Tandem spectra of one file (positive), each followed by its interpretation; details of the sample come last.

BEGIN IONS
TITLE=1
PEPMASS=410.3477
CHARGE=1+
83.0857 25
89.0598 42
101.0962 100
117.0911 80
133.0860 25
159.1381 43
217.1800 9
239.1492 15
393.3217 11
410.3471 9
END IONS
[M+NH4]+ of C21H44O6; a weak lead is 2-[2-[2-[2-(2-undecoxyethoxy)ethoxy]ethoxy]ethoxy]ethanol, CCCCCCCCCCCOCCOCCOCCOCCOCCO or something close to it. Elutes at 641 s.
Assigned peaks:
  83.0857: C6H11+
  101.0962: C6H13O+
  117.0911: C6H13O2+
  159.1381: C9H19O2+
  217.1800: C12H25O3+
  239.1492: C10H23O6+
  393.3217: C21H45O6+
  410.3471: C21H48NO6+ (precursor)
Structure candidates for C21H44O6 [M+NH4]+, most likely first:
  2-[2-[2-[2-(2-undecoxyethoxy)ethoxy]ethoxy]ethoxy]ethanol, CCCCCCCCCCCOCCOCCOCCOCCOCCO (0.42)
  none of these (0.58)

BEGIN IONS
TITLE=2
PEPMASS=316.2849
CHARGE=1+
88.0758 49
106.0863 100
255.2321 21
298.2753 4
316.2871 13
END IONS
[M+H]+ of C18H37NO3; probably N,N-bis(2-hydroxyethyl)tetradecanamide, CCCCCCCCCCCCCC(=O)N(CCO)CCO or a near isomer. Elutes at 623 s.
Assigned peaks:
  88.0758: C4H10NO+
  106.0863: C4H12NO2+
  255.2321: C16H31O2+
  316.2871: C18H38NO3+ (precursor)
Structure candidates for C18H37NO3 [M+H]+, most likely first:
  N,N-bis(2-hydroxyethyl)tetradecanamide, CCCCCCCCCCCCCC(=O)N(CCO)CCO (0.73)
  none of these (0.27)

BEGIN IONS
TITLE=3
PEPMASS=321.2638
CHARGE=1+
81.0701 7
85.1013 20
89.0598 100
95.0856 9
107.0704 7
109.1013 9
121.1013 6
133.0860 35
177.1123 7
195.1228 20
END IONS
[M+H]+ of C17H36O5; a weak lead is 2-[2-[2-(2-nonoxyethoxy)ethoxy]ethoxy]ethanol, CCCCCCCCCOCCOCCOCCOCCO or something close to it. Elutes at 602 s.
Assigned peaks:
  81.0701: C6H9+
  85.1013: C6H13+
  95.0856: C7H11+
  107.0704: C4H11O3+
  109.1013: C8H13+
  121.1013: C9H13+
  195.1228: C8H19O5+
Structure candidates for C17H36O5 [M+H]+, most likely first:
  2-[2-[2-(2-nonoxyethoxy)ethoxy]ethoxy]ethanol, CCCCCCCCCOCCOCCOCCOCCO (0.20)
  none of these (0.80)

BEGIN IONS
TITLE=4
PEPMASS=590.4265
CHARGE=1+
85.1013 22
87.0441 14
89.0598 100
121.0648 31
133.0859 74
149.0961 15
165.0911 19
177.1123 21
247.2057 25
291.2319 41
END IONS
[M+NH4]+ of C31H56O9; a weak lead is CCCCCCCCCc1ccc(OCCOCCOCCOCCOCCOCCOCCOCCO)cc1 or something close to it. Elutes at 641 s.
Assigned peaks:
  85.1013: C6H13+
  87.0441: C4H7O2+
  121.0648: C8H9O+
  149.0961: C10H13O+
  165.0911: C10H13O2+
  247.2057: C17H27O+
  291.2319: C19H31O2+
Structure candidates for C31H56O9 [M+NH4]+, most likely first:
  CCCCCCCCCc1ccc(OCCOCCOCCOCCOCCOCCOCCOCCO)cc1 (0.30)
  CCCCCCC(C)(C)c1ccc(OCCOCCOCCOCCOCCOCCOCCOCCO)cc1 (0.20)
  none of these (0.50)

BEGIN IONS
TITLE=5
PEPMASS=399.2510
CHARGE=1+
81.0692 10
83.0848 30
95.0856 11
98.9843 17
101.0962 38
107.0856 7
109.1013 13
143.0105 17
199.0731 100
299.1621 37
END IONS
Likely Tri(butoxyethyl)phosphate, CCCCOCCOP(=O)(OCCOCCCC)OCCOCCCC (C18H39O7P, [M+H]+). Elutes at 632 s.
Assigned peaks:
  81.0692: C6H9+
  83.0848: C6H11+
  95.0856: C7H11+
  98.9843: H4O4P+
  101.0962: C6H13O+
  107.0856: C8H11+
  109.1013: C8H13+
  143.0105: C2H8O5P+
  199.0731: C6H16O5P+
  299.1621: C12H28O6P+
Structure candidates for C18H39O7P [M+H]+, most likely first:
  Tri(butoxyethyl)phosphate, CCCCOCCOP(=O)(OCCOCCCC)OCCOCCCC (0.88)
  none of these (0.12)

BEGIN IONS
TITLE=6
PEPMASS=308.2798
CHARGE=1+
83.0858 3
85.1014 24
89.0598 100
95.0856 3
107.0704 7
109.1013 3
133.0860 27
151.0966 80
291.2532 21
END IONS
[M+NH4]+ of C16H34O4; a weak lead is 2-[2-(2-decoxyethoxy)ethoxy]ethanol, CCCCCCCCCCOCCOCCOCCO or something close to it. Likely class: Organooxygen compounds. Elutes at 623 s.
Assigned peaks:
  85.1014: C6H13+
  107.0704: C4H11O3+
  151.0966: C6H15O4+
  291.2532: C16H35O4+
Structure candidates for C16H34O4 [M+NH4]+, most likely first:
  2-[2-(2-decoxyethoxy)ethoxy]ethanol, CCCCCCCCCCOCCOCCOCCO (0.56)
  2-[2-[2-(8-methylnonoxy)ethoxy]ethoxy]ethanol, CC(C)CCCCCCCOCCOCCOCCO (0.11)
  none of these (0.33)

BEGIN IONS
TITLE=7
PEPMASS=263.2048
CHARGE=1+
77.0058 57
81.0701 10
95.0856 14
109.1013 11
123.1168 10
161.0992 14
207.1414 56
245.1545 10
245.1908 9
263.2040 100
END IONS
Tentative composition C14H31O2S+. This ion alone may not settle the call. Elutes at 614 s.
Assigned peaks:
  77.0058: C2H5OS+
  81.0701: C6H9+
  95.0856: C7H11+
  109.1013: C8H13+
  123.1168: C9H15+
  161.0992: C8H17OS+
  207.1414: C10H23O2S+
  263.2040: C14H31O2S+ (precursor)

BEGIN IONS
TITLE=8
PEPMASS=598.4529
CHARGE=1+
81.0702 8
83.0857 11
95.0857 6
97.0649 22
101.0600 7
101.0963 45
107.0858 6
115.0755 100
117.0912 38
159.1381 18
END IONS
Tentative composition C30H64NO10+. Elutes at 631 s.
Assigned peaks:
  81.0702: C6H9+
  83.0857: C6H11+
  95.0857: C7H11+
  97.0649: C6H9O+
  101.0600: C5H9O2+
  101.0963: C6H13O+
  107.0858: C8H11+
  115.0755: C6H11O2+
  117.0912: C6H13O2+
  159.1381: C9H19O2+

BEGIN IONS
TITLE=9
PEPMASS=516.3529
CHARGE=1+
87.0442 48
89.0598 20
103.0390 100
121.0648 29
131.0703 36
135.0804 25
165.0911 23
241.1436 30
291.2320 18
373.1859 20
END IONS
[M+NH4]+ of C27H46O8; a weak lead is CCCCCCCCCc1ccc(OCCOCCOCCOCCOCCOCC(=O)O)cc1 or something close to it. Elutes at 640 s.
Assigned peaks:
  87.0442: C4H7O2+
  103.0390: C4H7O3+
  121.0648: C8H9O+
  131.0703: C6H11O3+
  135.0804: C9H11O+
  165.0911: C10H13O2+
  241.1436: C13H21O4+
  291.2320: C19H31O2+
  373.1859: C18H29O8+
Structure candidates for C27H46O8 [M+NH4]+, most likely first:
  CCCCCCCCCc1ccc(OCCOCCOCCOCCOCCOCC(=O)O)cc1 (0.42)
  CCC(C)CCC(CC)c1ccc(OCCOCCOCCOCCOCCOCC(=O)O)cc1 (0.08)
  none of these (0.50)

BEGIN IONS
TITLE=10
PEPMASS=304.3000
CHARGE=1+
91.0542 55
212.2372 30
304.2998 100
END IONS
[M]+ of C21H38N: Benzododecinium, CCCCCCCCCCCC[N+](C)(C)Cc1ccccc1, or an isomer much like it. Elutes at 630 s.
Assigned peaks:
  91.0542: C7H7+
  212.2372: C14H30N+
  304.2998: C21H38N+ (precursor)
Structure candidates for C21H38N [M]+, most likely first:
  Benzododecinium, CCCCCCCCCCCC[N+](C)(C)Cc1ccccc1 (0.97)
  none of these (0.03)

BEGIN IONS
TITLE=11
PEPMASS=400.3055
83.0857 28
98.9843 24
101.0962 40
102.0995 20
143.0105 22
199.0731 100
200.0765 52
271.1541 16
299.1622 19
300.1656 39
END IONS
Ion C22H42NO5+, likely [M+NH4]+ of C22H38O5; structure open. Much of the strong signal is not assigned to this ion. Elutes at 627 s.

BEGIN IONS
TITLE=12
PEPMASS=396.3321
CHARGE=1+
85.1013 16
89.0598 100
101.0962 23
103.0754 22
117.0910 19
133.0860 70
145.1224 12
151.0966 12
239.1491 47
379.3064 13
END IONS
Ion C20H46NO6+, likely [M+NH4]+ of C20H42O6; structure open. A better scan would help confirm this. Elutes at 618 s.
Assigned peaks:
  85.1013: C6H13+
  89.0598: C4H9O2+
  101.0962: C6H13O+
  103.0754: C5H11O2+
  117.0910: C6H13O2+
  133.0860: C6H13O3+
  145.1224: C8H17O2+
  151.0966: C6H15O4+
  239.1491: C10H23O6+
  379.3064: C20H43O6+

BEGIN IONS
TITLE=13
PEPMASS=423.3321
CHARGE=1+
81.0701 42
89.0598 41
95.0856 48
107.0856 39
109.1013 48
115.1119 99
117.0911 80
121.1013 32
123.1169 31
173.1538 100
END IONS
Ion C22H47O7+, likely [M+H]+ of C22H46O7; structure open. Elutes at 603 s.
Assigned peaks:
  81.0701: C6H9+
  89.0598: C4H9O2+
  95.0856: C7H11+
  107.0856: C8H11+
  109.1013: C8H13+
  115.1119: C7H15O+
  117.0911: C6H13O2+
  121.1013: C9H13+
  123.1169: C9H15+
  173.1538: C10H21O2+
Structure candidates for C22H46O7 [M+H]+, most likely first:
  CCCCOCC(C)OCC(C)OCC(C)OCC(C)OCC(C)OCC(C)O (0.10)
  CC(C)COC(C)COC(C)COC(C)COC(C)COC(C)COC(C)CO (0.07)
  CCCCOC(C)COC(C)COC(C)COC(C)COC(C)COC(C)CO (0.06)
  none of these (0.77)

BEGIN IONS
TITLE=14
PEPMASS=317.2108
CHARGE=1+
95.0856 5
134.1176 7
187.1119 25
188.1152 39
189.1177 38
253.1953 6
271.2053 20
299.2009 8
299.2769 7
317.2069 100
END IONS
Mass differences fit H2O to 299.2009, CH2O2 to 271.2053, CH2O2 + H2O to 253.1953. Fragments with one fitting formula: 95.0856 C7H11+. Elutes at 609 s.

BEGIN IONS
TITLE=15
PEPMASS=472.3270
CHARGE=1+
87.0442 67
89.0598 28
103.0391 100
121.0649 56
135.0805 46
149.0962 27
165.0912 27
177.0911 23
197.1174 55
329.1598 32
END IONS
[M+NH4]+ of C25H42O7; a weak lead is CCCCCCCCCc1ccc(OCCOCCOCCOCCOCC(=O)O)cc1 or something close to it. Elutes at 643 s.
Assigned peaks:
  87.0442: C4H7O2+
  103.0391: C4H7O3+
  121.0649: C8H9O+
  135.0805: C9H11O+
  149.0962: C10H13O+
  165.0912: C10H13O2+
  177.0911: C11H13O2+
  197.1174: C11H17O3+
  329.1598: C16H25O7+
Structure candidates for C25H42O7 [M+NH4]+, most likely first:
  CCCCCCCCCc1ccc(OCCOCCOCCOCCOCC(=O)O)cc1 (0.21)
  CCC(C)CCC(CC)c1ccc(OCCOCCOCCOCCOCC(=O)O)cc1 (0.09)
  CCCCCCC(C)(C)c1ccc(OCCOCCOCCOCCOCC(=O)O)cc1 (in silico) (0.05)
  none of these (0.65)

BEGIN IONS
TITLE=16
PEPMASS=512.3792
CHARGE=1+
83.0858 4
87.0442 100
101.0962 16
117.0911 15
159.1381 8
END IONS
[M+NH4]+ of C25H50O9; a weak lead is CCCCCCCCCCOCCOCCOCCOCCOCCOCCOCC(=O)OC or something close to it. Likely class: Carboxylic acids and derivatives. A better scan would help confirm this. Elutes at 626 s.
Assigned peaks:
  83.0858: C6H11+
  87.0442: C4H7O2+
  101.0962: C6H13O+
  117.0911: C6H13O2+
  159.1381: C9H19O2+
Structure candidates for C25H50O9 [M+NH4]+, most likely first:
  CCCCCCCCCCOCCOCCOCCOCCOCCOCCOCC(=O)OC (0.67)
  none of these (0.33)

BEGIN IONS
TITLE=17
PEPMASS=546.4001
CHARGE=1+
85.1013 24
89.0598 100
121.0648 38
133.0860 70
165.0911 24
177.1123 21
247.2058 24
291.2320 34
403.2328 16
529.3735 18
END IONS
[M+NH4]+ of C29H52O8; a weak lead is CCCCCCCCCc1ccc(OCCOCCOCCOCCOCCOCCOCCO)cc1 or something close to it. Elutes at 642 s.
Assigned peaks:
  85.1013: C6H13+
  121.0648: C8H9O+
  165.0911: C10H13O2+
  247.2058: C17H27O+
  291.2320: C19H31O2+
  403.2328: C20H35O8+
  529.3735: C29H53O8+
Structure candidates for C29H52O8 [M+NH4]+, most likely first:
  CCCCCCCCCc1ccc(OCCOCCOCCOCCOCCOCCOCCO)cc1 (0.22)
  CCCCCCC(C)(C)c1ccc(OCCOCCOCCOCCOCCOCCOCCO)cc1 (0.18)
  none of these (0.60)

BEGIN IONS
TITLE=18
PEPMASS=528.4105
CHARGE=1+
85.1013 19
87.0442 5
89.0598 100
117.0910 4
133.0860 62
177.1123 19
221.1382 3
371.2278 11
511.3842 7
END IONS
[M+NH4]+ of C26H54O9; a weak lead is CCCCCCCCCCOCCOCCOCCOCCOCCOCCOCCOCCO or something close to it. Elutes at 618 s.
Assigned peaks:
  85.1013: C6H13+
  87.0442: C4H7O2+
  89.0598: C4H9O2+
  117.0910: C6H13O2+
  133.0860: C6H13O3+
  177.1123: C8H17O4+
  371.2278: C16H35O9+
  511.3842: C26H55O9+
Structure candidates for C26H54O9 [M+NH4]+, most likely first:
  CCCCCCCCCCOCCOCCOCCOCCOCCOCCOCCOCCO (0.69)
  none of these (0.31)

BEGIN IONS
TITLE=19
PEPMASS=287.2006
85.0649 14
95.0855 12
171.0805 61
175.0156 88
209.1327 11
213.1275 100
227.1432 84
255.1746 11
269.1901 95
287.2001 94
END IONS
Ion C19H27O2+, likely [M+H]+ of C19H26O2; structure open. Elutes at 616 s.
Assigned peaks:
  85.0649: C5H9O+
  95.0855: C7H11+
  171.0805: C12H11O+
  209.1327: C16H17+
  213.1275: C15H17O+
  227.1432: C16H19O+
  255.1746: C18H23O+
  269.1901: C19H25O+
  287.2001: C19H27O2+ (precursor)
Structure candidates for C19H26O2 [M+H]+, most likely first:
  19-Nor-4-hydroxyabieta-8,11,13-trien-7-one, CC(C)c1ccc2c(c1)C(=O)CC1C(C)(O)CCCC21C (0.15)
  none of these (0.85)

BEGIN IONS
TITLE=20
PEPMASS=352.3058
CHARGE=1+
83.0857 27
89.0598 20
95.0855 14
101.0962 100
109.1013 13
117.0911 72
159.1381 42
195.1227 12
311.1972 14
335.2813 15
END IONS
Fragments with one fitting formula: 117.0911 C6H13O2+, 109.1013 C8H13+, 101.0962 C6H13O+, 95.0855 C7H11+, 89.0598 C4H9O2+, 83.0857 C6H11+. Possible markers: 89.0598 (polyethylene glycol unit). Elutes at 628 s.

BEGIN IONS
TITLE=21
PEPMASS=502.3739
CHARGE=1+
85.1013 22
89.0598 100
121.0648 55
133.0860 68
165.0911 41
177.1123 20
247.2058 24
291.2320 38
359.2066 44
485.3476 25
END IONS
[M+NH4]+ of C27H48O7; a weak lead is CCCCCCCCCc1ccc(OCCOCCOCCOCCOCCOCCO)cc1 or something close to it. Elutes at 643 s.
Assigned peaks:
  85.1013: C6H13+
  121.0648: C8H9O+
  165.0911: C10H13O2+
  247.2058: C17H27O+
  359.2066: C18H31O7+
  485.3476: C27H49O7+
Structure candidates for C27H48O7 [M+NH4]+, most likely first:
  CCCCCCC(C)(C)c1ccc(OCCOCCOCCOCCOCCOCCO)cc1 (0.21)
  CCCCCCCCCc1ccc(OCCOCCOCCOCCOCCOCCO)cc1 (0.14)
  none of these (0.65)

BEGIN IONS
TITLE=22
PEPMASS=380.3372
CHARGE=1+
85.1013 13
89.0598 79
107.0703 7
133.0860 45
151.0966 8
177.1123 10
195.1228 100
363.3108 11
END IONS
[M+NH4]+ of C20H42O5; probably 3,6,9,12-Tetraoxatetracosan-1-ol, CCCCCCCCCCCCOCCOCCOCCOCCO or a near isomer. Elutes at 640 s.
Assigned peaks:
  85.1013: C6H13+
  107.0703: C4H11O3+
  151.0966: C6H15O4+
  195.1228: C8H19O5+
  363.3108: C20H43O5+
Structure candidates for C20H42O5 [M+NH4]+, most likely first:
  3,6,9,12-Tetraoxatetracosan-1-ol, CCCCCCCCCCCCOCCOCCOCCOCCO (0.83)
  2-[2-[2-[2-(3-methylundecoxy)ethoxy]ethoxy]ethoxy]ethanol, CCCCCCCCC(C)CCOCCOCCOCCOCCO (0.06)
  none of these (0.11)

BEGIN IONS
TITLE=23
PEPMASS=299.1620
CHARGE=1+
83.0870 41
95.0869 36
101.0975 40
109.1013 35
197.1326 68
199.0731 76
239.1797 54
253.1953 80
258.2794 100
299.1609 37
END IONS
The ion is C12H28O6P+. A better scan would help confirm this. Elutes at 627 s.

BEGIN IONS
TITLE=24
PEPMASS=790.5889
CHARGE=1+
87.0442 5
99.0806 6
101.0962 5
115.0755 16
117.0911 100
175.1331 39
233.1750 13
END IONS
Likely CC(O)COC(C)COC(C)COC(C)COC(C)COC(C)COC(C)COC(C)COC(C)COC(C)COC(C)COC(C)COC(C)CO (C39H80O14, [M+NH4]+). Elutes at 604 s.
Assigned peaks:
  87.0442: C4H7O2+
  99.0806: C6H11O+
  101.0962: C6H13O+
  115.0755: C6H11O2+
  117.0911: C6H13O2+
  175.1331: C9H19O3+
  233.1750: C12H25O4+
Structure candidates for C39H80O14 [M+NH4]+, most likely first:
  CC(O)COC(C)COC(C)COC(C)COC(C)COC(C)COC(C)COC(C)COC(C)COC(C)COC(C)COC(C)COC(C)CO (0.76)
  none of these (0.24)

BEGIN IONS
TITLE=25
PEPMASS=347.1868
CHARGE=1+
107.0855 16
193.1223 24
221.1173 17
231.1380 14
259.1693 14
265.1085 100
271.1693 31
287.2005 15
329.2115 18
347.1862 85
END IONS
Tentative composition C20H27O5+. Elutes at 615 s.
Assigned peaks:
  107.0855: C8H11+
  193.1223: C12H17O2+
  221.1173: C13H17O3+
  231.1380: C15H19O2+
  259.1693: C17H23O2+
  271.1693: C18H23O2+
  347.1862: C20H27O5+ (precursor)

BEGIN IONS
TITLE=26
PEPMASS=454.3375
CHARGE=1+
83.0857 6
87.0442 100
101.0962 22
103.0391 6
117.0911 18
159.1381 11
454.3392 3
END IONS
Ion C22H48NO8+, likely [M+NH4]+ of C22H44O8; structure open. Elutes at 612 s.
Assigned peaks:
  83.0857: C6H11+
  87.0442: C4H7O2+
  101.0962: C6H13O+
  103.0391: C4H7O3+
  117.0911: C6H13O2+
  159.1381: C9H19O2+
  454.3392: C22H48NO8+ (precursor)

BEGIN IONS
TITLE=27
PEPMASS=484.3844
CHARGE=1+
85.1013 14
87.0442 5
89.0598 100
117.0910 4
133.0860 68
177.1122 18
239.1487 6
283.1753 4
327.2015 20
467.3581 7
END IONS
[M+NH4]+ of C24H50O8; a weak lead is CCCCCCCCCCOCCOCCOCCOCCOCCOCCOCCO or something close to it. Likely class: Organooxygen compounds. Elutes at 617 s.
Assigned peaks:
  85.1013: C6H13+
  87.0442: C4H7O2+
  89.0598: C4H9O2+
  117.0910: C6H13O2+
  133.0860: C6H13O3+
  177.1122: C8H17O4+
  239.1487: C10H23O6+
  327.2015: C14H31O8+
  467.3581: C24H51O8+
Structure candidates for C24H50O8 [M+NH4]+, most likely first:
  CCCCCCCCCCOCCOCCOCCOCCOCCOCCOCCO (0.65)
  none of these (0.35)

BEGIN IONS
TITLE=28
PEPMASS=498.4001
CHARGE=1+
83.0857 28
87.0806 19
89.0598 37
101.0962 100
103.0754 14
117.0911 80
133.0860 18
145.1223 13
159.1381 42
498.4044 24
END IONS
Ion C25H56NO8+, likely [M+NH4]+ of C25H52O8; structure open. A better scan would help confirm this. Elutes at 629 s.
Assigned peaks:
  83.0857: C6H11+
  87.0806: C5H11O+
  89.0598: C4H9O2+
  101.0962: C6H13O+
  103.0754: C5H11O2+
  117.0911: C6H13O2+
  133.0860: C6H13O3+
  145.1223: C8H17O2+
  159.1381: C9H19O2+
  498.4044: C25H56NO8+ (precursor)
Structure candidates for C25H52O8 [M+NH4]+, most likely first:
  CCCCCCCCOCCOCCOCCOCCOCCOCCOCCOC(C)C (0.29)
  none of these (0.71)

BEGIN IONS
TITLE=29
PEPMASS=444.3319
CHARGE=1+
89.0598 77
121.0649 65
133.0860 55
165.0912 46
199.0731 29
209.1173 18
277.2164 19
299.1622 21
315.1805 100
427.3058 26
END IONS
[M+NH4]+ of C24H42O6; a weak lead is CC(C)(C)CC(C)(C)c1ccc(OCCOCCOCCOCCOCCO)cc1 or something close to it. Likely class: Benzene and substituted derivatives. Elutes at 626 s.
Assigned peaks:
  121.0649: C8H9O+
  165.0912: C10H13O2+
  209.1173: C12H17O3+
  315.1805: C16H27O6+
  427.3058: C24H43O6+
Structure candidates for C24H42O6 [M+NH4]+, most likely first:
  CC(C)(C)CC(C)(C)c1ccc(OCCOCCOCCOCCOCCO)cc1 (0.35)
  none of these (0.65)

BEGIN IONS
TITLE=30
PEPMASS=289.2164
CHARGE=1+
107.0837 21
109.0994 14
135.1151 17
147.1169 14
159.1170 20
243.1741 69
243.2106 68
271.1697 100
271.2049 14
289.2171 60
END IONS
The ion is C19H29O2+. Elutes at 608 s.
Assigned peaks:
  147.1169: C11H15+
  159.1170: C12H15+
  243.1741: C17H23O+
  243.2106: C18H27+
  271.2049: C19H27O+
  289.2171: C19H29O2+ (precursor)

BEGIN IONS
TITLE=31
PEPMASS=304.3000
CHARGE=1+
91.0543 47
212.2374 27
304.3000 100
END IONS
[M]+ of C21H38N: Benzododecinium, CCCCCCCCCCCC[N+](C)(C)Cc1ccccc1, or an isomer much like it. Elutes at 636 s.
Assigned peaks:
  91.0543: C7H7+
  212.2374: C14H30N+
  304.3000: C21H38N+ (precursor)
Structure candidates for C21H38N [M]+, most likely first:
  Benzododecinium, CCCCCCCCCCCC[N+](C)(C)Cc1ccccc1 (0.97)
  none of these (0.03)

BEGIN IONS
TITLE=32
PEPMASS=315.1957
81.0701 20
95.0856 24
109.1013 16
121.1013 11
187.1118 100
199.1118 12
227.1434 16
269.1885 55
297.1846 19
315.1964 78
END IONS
[M+H]+ of C20H26O3; a weak lead is CC(C)c1ccc2c(c1)C(=O)CC1C(C)(C(=O)O)CCCC21C or something close to it. Elutes at 615 s.
Assigned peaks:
  81.0701: C6H9+
  95.0856: C7H11+
  109.1013: C8H13+
  121.1013: C9H13+
  187.1118: C13H15O+
  199.1118: C14H15O+
  227.1434: C16H19O+
  297.1846: C20H25O2+
  315.1964: C20H27O3+ (precursor)
Structure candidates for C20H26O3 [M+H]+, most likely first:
  CC(C)c1ccc2c(c1)C(=O)CC1C(C)(C(=O)O)CCCC21C (0.46)
  CC(C)c1ccc2c(c1)C(=O)CC1C(C)(OC=O)CCCC21C (0.08)
  12-Oxograndiflorenic acid, C=C1CC23CCC4C(C)(C(=O)O)CCCC4(C)C2=CC(=O)C1C3 (0.06)
  CC(C)c1ccc2c(c1)CC(=O)C1C(C)(C(=O)O)CCCC21C (0.05)
  CC(C)c1ccc2c(c1)C(=O)CC1(C)C(C(=O)O)CCCC21C (0.04)
  none of these (0.31)

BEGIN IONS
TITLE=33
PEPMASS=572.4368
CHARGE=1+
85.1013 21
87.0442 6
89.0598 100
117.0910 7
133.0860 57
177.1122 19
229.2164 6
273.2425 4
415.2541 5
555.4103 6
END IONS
[M+NH4]+ of C28H58O10; a weak lead is CCCCCCCCCCOCCOCCOCCOCCOCCOCCOCCOCCOCCO or something close to it. Likely class: Organooxygen compounds. Elutes at 618 s.
Assigned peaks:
  85.1013: C6H13+
  87.0442: C4H7O2+
  89.0598: C4H9O2+
  117.0910: C6H13O2+
  133.0860: C6H13O3+
  177.1122: C8H17O4+
  229.2164: C14H29O2+
  273.2425: C16H33O3+
  415.2541: C18H39O10+
  555.4103: C28H59O10+
Structure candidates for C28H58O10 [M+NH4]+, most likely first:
  CCCCCCCCCCOCCOCCOCCOCCOCCOCCOCCOCCOCCO (0.56)
  CC(C)CCCCCCCOCCOCCOCCOCCOCCOCCOCCOCCOCCO (0.03)
  none of these (0.41)

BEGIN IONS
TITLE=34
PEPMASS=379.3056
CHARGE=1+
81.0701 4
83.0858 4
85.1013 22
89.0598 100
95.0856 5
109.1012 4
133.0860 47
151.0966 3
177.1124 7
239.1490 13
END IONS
[M+H]+ of C20H42O6; a weak lead is 2-[2-[2-[2-(2-decoxyethoxy)ethoxy]ethoxy]ethoxy]ethanol, CCCCCCCCCCOCCOCCOCCOCCOCCO or something close to it. Likely class: Organooxygen compounds. Elutes at 621 s.
Assigned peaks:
  85.1013: C6H13+
  89.0598: C4H9O2+
  95.0856: C7H11+
  109.1012: C8H13+
  133.0860: C6H13O3+
  177.1124: C8H17O4+
  239.1490: C10H23O6+
Structure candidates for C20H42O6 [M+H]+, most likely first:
  2-[2-[2-[2-(2-decoxyethoxy)ethoxy]ethoxy]ethoxy]ethanol, CCCCCCCCCCOCCOCCOCCOCCOCCO (0.64)
  CCCCCCC(C)CCOCCOCCOCCOCCOCCO (0.06)
  none of these (0.30)

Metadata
Source given for the study: environmental samples
MS platform: Q Exactive
Preparation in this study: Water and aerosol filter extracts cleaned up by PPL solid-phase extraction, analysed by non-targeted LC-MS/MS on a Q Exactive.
Material: aerosol filter extract
Study: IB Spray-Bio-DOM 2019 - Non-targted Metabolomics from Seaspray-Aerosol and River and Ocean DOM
